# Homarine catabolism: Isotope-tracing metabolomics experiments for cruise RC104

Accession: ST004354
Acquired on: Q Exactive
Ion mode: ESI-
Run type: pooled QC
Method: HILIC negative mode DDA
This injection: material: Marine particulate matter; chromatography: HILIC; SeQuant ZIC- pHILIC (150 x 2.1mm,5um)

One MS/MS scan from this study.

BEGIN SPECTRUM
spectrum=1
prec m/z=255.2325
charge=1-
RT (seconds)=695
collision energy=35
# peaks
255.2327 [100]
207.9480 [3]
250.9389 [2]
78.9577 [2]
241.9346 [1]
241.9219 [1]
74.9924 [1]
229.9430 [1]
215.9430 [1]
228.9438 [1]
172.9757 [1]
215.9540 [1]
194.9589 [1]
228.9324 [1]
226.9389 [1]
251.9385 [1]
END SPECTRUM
Ion formula probably C16H31O2-.
